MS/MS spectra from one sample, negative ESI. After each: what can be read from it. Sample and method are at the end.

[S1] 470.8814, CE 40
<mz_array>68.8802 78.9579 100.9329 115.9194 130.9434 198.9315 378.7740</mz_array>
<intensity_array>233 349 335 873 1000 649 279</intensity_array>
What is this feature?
Reads as inorganic or metal-containing ion. Confidence 0.80. The spectrum may be mixed. Retention 8.0 min.

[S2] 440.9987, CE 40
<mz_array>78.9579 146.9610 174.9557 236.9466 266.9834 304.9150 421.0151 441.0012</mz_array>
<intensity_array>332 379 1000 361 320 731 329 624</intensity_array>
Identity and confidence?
Reads as inorganic or metal-containing ion. Confidence 0.80. The spectrum may be mixed. Retention 7.9 min.

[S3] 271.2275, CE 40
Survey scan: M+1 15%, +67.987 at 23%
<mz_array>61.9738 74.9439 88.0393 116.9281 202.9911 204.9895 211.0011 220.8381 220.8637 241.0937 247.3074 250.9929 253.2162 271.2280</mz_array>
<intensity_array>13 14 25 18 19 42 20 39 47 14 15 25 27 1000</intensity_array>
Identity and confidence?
Ion formula probably C16H31O3-. Retention 7.9 min.

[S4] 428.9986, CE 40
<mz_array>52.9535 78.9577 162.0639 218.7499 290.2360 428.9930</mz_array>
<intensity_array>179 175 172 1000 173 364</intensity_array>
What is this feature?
Reads as inorganic or metal-containing ion. Confidence 0.65. The spectrum may be mixed. Retention 7.9 min.

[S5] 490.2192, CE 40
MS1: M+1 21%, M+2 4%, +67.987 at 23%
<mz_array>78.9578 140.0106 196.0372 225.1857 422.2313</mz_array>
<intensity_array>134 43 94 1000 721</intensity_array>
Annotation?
A weak lead: LPE 14:1, C19H38NO7P, [M-H+HCOONa]-. Another ion of the same compound would help confirm this. Confidence 0.56. Retention 7.9 min.
Peak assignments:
  78.9578 O3P-
  225.1857 C14H25O2-

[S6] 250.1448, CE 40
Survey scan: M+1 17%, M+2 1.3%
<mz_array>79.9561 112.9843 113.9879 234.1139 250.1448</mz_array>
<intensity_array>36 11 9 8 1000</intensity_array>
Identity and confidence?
Reads as inorganic or metal-containing ion. This scan alone may not settle the call. Confidence 0.78. Retention 8.0 min.

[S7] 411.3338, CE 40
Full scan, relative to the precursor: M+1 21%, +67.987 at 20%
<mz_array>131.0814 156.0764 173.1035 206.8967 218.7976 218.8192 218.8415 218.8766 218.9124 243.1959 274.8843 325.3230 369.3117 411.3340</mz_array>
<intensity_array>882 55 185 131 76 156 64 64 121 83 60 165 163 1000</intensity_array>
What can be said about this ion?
Ion formula probably C22H43N4O3-. Confidence 0.62. Retention 7.9 min.
Peak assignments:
  131.0814 C5H11N2O2-
  156.0764 C6H10N3O2-
  173.1035 C6H13N4O2-
  243.1959 C14H27O3-
  369.3117 C21H41N2O3- (CH2N2 lost)
  411.3340 precursor

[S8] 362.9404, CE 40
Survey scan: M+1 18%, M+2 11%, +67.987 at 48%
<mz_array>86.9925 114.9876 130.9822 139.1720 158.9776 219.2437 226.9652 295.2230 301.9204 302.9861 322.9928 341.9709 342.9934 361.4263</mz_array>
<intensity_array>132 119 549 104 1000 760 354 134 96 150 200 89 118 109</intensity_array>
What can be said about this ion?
Reads as inorganic or metal-containing ion. Confidence 0.80. Retention 7.9 min.

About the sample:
Species: Edwardsiella tarda
Acquired on: Agilent 6470A
Medium: M9 minimal medium
Material: Bacterial cells
Strain: ATCC 15947
Treatment: exogenous L-arginine
Time: 5 h
Run details: sample source: Wild-type
Study: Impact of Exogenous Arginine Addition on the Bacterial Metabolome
